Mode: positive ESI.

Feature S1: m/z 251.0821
82.048 (I=7)
84.044 (I=7) C4H6NO+ loss of C6H10NNaOS
84.081 (I=12) C5H10N+ loss of C5H6NNaO2S
86.095 (I=30) C5H12N+ loss of C5H4NNaO2S
94.046 (I=7)
101.107 (I=8) C5H13N2+ loss of C5H3NaO2S
110.069 (I=29)
115.053 (I=6)
120.077 (I=13) C6H11NNa+ loss of C4H5NO2S
121.072 (I=5) C5H10N2Na+ loss of C5H6O2S
138.067 (I=6)
139.116 (I=6)
146.060 (I=6) C9H8NO+ loss of CH8NNaOS
147.113 (I=14)
149.064 (I=5) C6H13O2S+ loss of C4H3N2Na
152.117 (I=7)
155.081 (I=9) C7H11N2O2+ loss of C3H5NaS
164.124 (I=7)
165.079 (I=5)
166.060 (I=5)
167.078 (I=5) C6H12N2NaO2+ loss of C4H4S
170.080 (I=9)
170.098 (I=6) C9H16NS+ loss of CNNaO2
193.054 (I=8)
195.123 (I=7)
198.110 (I=5)
203.122 (I=6)
203.141 (I=5)
208.107 (I=5)
217.136 (I=5)
221.140 (I=5)
230.112 (I=7)
232.119 (I=9)
235.120 (I=5)
236.127 (I=6)
251.082 (I=100) C10H16N2NaO2S+ (precursor)
Best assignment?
Likely formula C10H16N2O2S ([M+Na]+, ion C10H16N2NaO2S+). Another ion of the same compound would help confirm this. (p = 0.86). RT = 108 s

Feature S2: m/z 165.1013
82.064 (I=1) C5H8N+ loss of C4H5NO
84.960 (I=2)
117.145 (I=1)
120.078 (I=4)
122.056 (I=1)
122.082 (I=21)
123.090 (I=21) C7H11N2+ loss of C2H2O
147.090 (I=3) C9H11N2+ loss of H2O
149.104 (I=1)
163.037 (I=1)
165.101 (I=100) C9H13N2O+ (precursor)
Which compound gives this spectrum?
Likely formula C9H12N2O ([M+H]+, ion C9H13N2O+). A better scan would help confirm this. (p = 0.75). RT = 111 s

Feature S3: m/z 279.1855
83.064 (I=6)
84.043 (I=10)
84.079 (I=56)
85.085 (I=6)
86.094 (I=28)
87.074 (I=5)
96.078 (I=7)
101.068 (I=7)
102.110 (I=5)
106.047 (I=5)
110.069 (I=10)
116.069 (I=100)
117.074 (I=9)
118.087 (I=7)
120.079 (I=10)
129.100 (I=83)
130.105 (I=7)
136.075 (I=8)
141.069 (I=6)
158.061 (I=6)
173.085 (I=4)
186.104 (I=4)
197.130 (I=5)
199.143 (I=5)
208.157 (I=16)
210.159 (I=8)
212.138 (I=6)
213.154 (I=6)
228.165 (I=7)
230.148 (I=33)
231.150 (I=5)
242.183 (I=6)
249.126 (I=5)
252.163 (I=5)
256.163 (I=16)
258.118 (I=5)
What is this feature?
Fragments with one fitting formula: 118.087 C5H12NO2+, 116.069 C5H10NO2+. No confident formula. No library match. RT = 111 s

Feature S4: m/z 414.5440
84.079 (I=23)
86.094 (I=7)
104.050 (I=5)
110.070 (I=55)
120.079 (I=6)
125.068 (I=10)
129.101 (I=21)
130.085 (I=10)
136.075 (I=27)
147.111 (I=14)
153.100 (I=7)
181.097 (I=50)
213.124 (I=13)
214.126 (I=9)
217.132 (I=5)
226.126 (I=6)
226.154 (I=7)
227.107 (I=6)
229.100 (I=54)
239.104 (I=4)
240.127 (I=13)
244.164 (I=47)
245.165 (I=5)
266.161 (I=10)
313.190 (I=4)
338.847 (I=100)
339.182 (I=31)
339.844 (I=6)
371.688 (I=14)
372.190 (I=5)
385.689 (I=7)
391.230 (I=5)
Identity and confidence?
Fragments with one fitting formula: 147.111 C6H15N2O2+, 104.050 C7H6N+, 84.079 C5H10N+. No confident formula. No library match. RT = 112 s

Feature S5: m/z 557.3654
84.080 (I=21) C5H10N+
86.096 (I=12) C5H12N+
110.070 (I=6) C5H8N3+
116.070 (I=16) C5H10NO2+
120.082 (I=6) C8H10N+
125.067 (I=8)
129.101 (I=93) C6H13N2O+
130.065 (I=5) C9H8N+
130.101 (I=8)
136.071 (I=5) C3H10N3O3+
139.126 (I=5)
181.095 (I=11)
183.147 (I=11)
185.126 (I=6)
185.164 (I=9) C10H21N2O+
195.026 (I=5)
210.160 (I=7) C11H20N3O+
212.137 (I=10)
229.100 (I=16)
229.159 (I=8) C16H21O+
230.150 (I=53) C10H20N3O3+
231.152 (I=5)
244.127 (I=7)
256.162 (I=18) C7H22N5O5+
270.177 (I=5) C8H24N5O5+
311.208 (I=13)
328.222 (I=5) C16H30N3O4+
329.218 (I=42) C15H29N4O4+
330.221 (I=9)
369.251 (I=25)
414.308 (I=10)
442.302 (I=99) C21H40N5O5+ loss of C5H9NO2
443.302 (I=24)
540.159 (I=7)
555.324 (I=5)
557.367 (I=100) C26H49N6O7+ (precursor)
Identity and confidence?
Tentatively CCC(C)C(NC(=O)C(NC(=O)C(CCCCN)NC(=O)C(N)C(C)O)C(C)C)C(=O)N1CCCC1C(=O)O or a related isomer (C26H48N6O7, [M+H]+). (p = 0.51). RT = 114 s.
Ranked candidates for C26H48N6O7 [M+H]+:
0.16 CCC(C)C(NC(=O)C(NC(=O)C(CCCCN)NC(=O)C(N)C(C)O)C(C)C)C(=O)N1CCCC1C(=O)O
0.84 not listed

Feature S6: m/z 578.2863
84.043 (I=7)
110.070 (I=23) C5H8N3+
120.047 (I=45) C4H10NOS+
120.080 (I=22) C8H10N+
130.086 (I=12) C6H12NO2+
141.066 (I=9) C6H9N2O2+
148.042 (I=25) C5H10NO2S+
155.091 (I=18) C6H11N4O+
175.106 (I=8)
185.092 (I=17) C8H13N2O3+
207.123 (I=7)
217.119 (I=32) C9H17N2O4+
226.120 (I=8)
229.154 (I=64) C11H21N2O3+
235.118 (I=12)
245.128 (I=24) C14H17N2O2+
266.125 (I=27)
267.130 (I=8)
312.192 (I=12)
314.171 (I=100)
315.174 (I=16)
331.161 (I=32)
332.128 (I=25) C13H22N3O5S+
332.165 (I=8)
350.139 (I=65) C13H24N3O6S+
363.179 (I=11)
376.191 (I=41)
419.721 (I=27)
420.222 (I=13)
428.215 (I=27)
468.246 (I=16)
468.748 (I=8)
514.283 (I=9)
575.283 (I=58)
576.298 (I=58)
578.286 (I=45) C24H44N5O9S+ (precursor)
What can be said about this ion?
Likely formula C24H43N5O9S ([M+H]+, ion C24H44N5O9S+). (p = 0.84). RT = 116 s.
Ranked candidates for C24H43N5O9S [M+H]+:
0.07 CC(C)CC(NC(=O)C1CCCN1C(=O)C(CCS(C)=O)NC(=O)C(NC(=O)C(N)C(C)O)C(C)O)C(=O)O (in silico)
0.03 CCC(C)C(NC(=O)C1CCCN1C(=O)C(CCS(C)=O)NC(=O)C(NC(=O)C(N)C(C)O)C(C)O)C(=O)O (in silico)
0.90 not listed

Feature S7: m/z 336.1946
83.059 (I=6) C4H7N2+
84.043 (I=7) C4H6NO+
84.079 (I=45) C5H10N+
86.095 (I=42) C5H12N+
104.052 (I=13)
110.070 (I=88) C5H8N3+
111.073 (I=5)
115.088 (I=5) C5H11N2O+
116.069 (I=6) C5H10NO2+
120.080 (I=55) C8H10N+
121.083 (I=5)
129.102 (I=30) C6H13N2O+
130.085 (I=13) C6H12NO2+
147.113 (I=22) C6H15N2O2+ loss of C11H11NO2
155.093 (I=5)
184.108 (I=12) C8H14N3O2+ loss of C9H12O2
198.105 (I=7)
217.133 (I=14) C13H17N2O+ loss of C4H9NO3
223.106 (I=29) C11H15N2O3+ loss of C6H11NO
226.127 (I=33)
226.154 (I=11) C11H20N3O2+ loss of C6H6O2
233.165 (I=32) C14H21N2O+ loss of C3H5NO3
234.169 (I=7)
240.128 (I=17)
244.166 (I=100) C11H22N3O3+ loss of C6H4O
245.133 (I=8)
245.166 (I=12)
248.152 (I=7)
249.136 (I=6)
250.128 (I=5)
261.158 (I=7) C15H21N2O2+ loss of C2H5NO2
266.162 (I=13)
274.152 (I=12) C15H20N3O2+ loss of C2H6O2
298.155 (I=9)
312.152 (I=14)
320.167 (I=8)
What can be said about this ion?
Tentatively Leu-Phe-Gly, CC(C)CC(N)C(=O)NC(Cc1ccccc1)C(=O)NCC(=O)O or a related isomer (C17H25N3O4, [M+H]+). A better scan would help confirm this. (p = 0.52). RT = 116 s.
Ranked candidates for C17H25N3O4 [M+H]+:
0.31 Leu-Phe-Gly, CC(C)CC(N)C(=O)NC(Cc1ccccc1)C(=O)NCC(=O)O
0.05 Ile-Phe-Gly, CCC(C)C(N)C(=O)NC(Cc1ccccc1)C(=O)NCC(=O)O
0.64 not listed

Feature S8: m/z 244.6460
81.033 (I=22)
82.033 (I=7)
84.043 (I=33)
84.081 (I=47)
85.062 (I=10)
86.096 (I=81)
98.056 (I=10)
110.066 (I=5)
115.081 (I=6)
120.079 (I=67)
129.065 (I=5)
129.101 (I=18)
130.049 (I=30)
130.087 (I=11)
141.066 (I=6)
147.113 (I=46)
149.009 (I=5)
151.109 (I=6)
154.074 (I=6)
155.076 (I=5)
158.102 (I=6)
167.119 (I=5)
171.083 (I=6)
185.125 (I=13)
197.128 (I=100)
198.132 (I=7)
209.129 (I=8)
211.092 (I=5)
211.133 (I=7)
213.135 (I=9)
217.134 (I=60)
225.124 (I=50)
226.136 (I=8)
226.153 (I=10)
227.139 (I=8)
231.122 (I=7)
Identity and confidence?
No confident formula. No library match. RT = 116 s

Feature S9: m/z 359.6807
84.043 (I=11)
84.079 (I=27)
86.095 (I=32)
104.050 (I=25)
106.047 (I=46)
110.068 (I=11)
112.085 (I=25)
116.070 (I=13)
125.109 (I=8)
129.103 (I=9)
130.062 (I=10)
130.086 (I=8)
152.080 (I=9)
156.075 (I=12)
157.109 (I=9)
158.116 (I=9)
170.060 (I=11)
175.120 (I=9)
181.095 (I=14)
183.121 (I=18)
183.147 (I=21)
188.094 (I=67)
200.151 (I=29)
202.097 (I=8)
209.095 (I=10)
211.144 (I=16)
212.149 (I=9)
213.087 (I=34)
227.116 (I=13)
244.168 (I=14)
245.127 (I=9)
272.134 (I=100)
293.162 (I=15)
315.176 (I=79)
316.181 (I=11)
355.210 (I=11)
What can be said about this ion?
Fragments with one fitting formula: 129.103 C6H13N2O+, 125.109 C7H13N2+, 116.070 C5H10NO2+, 86.095 C5H12N+. No confident formula. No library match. RT = 117 s

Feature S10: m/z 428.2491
86.096 (I=17) C5H12N+
98.095 (I=18) C6H12N+
110.069 (I=12) C5H8N3+
112.111 (I=7) C7H14N+
120.081 (I=8) C8H10N+
129.099 (I=7)
130.066 (I=9) C9H8N+
133.060 (I=21) C4H9N2O3+
141.138 (I=11) C8H17N2+
147.076 (I=15) C5H11N2O3+
155.116 (I=30)
156.118 (I=5)
169.131 (I=29)
183.111 (I=7) C9H15N2O2+
183.148 (I=6) C10H19N2O+
197.127 (I=95) C10H17N2O2+
198.130 (I=11)
203.101 (I=19) C8H15N2O4+
211.145 (I=4) C11H19N2O2+
232.128 (I=15) C9H18N3O4+ loss of C10H16N2O2
244.129 (I=100) C10H18N3O4+ loss of C9H16N2O2
245.130 (I=6)
268.201 (I=16) C14H26N3O2+ loss of C5H8N2O4
296.196 (I=30) C15H26N3O3+ loss of C4H8N2O3
297.199 (I=7)
315.166 (I=17)
330.206 (I=5)
411.227 (I=8) C19H31N4O6+ loss of NH3
428.246 (I=39) C19H34N5O6+ (precursor)
Which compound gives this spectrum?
Likely formula C19H33N5O6 ([M+H]+, ion C19H34N5O6+). (p = 0.80). RT = 120 s

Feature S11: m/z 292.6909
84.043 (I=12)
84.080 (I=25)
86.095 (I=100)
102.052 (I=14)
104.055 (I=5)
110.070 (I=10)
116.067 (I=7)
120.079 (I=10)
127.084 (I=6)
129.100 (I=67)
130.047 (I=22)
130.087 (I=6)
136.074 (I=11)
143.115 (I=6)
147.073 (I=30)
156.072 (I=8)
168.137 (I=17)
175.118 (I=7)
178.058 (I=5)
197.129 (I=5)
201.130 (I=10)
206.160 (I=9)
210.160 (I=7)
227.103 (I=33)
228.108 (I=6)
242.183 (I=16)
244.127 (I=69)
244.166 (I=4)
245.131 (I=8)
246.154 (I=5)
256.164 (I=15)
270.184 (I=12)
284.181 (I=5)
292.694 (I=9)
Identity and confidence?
Fragments with one fitting formula: 86.095 C5H12N+, 84.080 C5H10N+. No confident formula. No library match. RT = 121 s

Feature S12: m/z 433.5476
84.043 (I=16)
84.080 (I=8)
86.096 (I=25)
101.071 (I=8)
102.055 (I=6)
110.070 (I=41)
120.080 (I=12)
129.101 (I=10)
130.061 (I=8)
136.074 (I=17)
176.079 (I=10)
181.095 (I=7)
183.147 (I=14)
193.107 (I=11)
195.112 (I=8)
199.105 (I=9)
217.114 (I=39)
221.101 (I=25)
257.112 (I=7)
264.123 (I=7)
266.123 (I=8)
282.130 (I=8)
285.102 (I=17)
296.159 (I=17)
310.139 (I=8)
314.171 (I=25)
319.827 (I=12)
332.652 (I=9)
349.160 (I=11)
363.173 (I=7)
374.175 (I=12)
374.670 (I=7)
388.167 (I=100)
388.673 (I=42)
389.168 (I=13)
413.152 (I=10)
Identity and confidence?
Fragments with one fitting formula: 102.055 C4H8NO2+, 101.071 C4H9N2O+, 86.096 C5H12N+, 84.080 C5H10N+. No confident formula. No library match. RT = 121 s

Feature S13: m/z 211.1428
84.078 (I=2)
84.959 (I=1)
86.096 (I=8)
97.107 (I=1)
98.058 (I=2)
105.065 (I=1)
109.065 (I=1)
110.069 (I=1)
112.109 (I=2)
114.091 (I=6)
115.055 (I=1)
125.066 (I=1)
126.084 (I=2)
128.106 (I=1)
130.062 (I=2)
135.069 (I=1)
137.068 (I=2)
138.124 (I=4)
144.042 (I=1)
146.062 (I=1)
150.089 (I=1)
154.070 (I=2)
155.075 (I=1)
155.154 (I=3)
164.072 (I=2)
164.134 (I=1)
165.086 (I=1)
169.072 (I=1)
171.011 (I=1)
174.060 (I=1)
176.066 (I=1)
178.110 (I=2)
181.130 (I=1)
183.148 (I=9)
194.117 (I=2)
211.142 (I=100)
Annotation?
Tentatively Cyclo(proline-leucine), CC(C)CC1NC(=O)C2CCCN2C1=O or a related isomer (C11H18N2O2, [M+H]+). RT = 121 s

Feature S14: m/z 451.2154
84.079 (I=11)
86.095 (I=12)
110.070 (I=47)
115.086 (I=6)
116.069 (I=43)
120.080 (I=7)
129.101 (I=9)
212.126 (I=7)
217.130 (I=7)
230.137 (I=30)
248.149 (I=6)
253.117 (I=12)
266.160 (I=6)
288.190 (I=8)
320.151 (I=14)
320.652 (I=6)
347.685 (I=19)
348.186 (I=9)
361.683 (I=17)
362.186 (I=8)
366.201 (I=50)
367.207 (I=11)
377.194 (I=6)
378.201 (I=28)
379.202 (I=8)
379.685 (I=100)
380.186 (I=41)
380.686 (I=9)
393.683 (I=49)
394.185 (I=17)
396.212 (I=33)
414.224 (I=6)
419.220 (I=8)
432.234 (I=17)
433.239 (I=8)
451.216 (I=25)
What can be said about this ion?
Fragments with one fitting formula: 116.069 C5H10NO2+, 115.086 C5H11N2O+, 86.095 C5H12N+. No confident formula. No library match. RT = 122 s

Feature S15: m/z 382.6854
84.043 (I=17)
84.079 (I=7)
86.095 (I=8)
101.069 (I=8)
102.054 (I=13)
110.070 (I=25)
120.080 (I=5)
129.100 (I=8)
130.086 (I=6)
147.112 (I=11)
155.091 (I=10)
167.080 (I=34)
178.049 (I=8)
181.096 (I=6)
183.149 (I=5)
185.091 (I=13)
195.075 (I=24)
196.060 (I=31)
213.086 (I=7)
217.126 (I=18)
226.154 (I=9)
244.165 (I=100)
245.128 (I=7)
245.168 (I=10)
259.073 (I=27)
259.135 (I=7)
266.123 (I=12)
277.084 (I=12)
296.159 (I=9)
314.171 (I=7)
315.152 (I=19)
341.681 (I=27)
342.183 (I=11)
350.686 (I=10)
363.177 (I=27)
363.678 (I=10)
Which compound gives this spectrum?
Fragments with one fitting formula: 102.054 C4H8NO2+, 101.069 C4H9N2O+, 86.095 C5H12N+, 84.079 C5H10N+. No confident formula. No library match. RT = 122 s

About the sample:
Source given for the study: Escherichia coli
MS platform: maXis 4G
Preparation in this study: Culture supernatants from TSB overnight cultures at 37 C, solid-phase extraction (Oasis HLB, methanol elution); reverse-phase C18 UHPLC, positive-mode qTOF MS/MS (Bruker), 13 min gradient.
Medium: tryptic soy broth
Material: culture supernatant
Extract: solid-phase extraction, methanol eluate
Project: AMG Bloom Attack
Tags: bacteria, cultures, bloom
MassIVE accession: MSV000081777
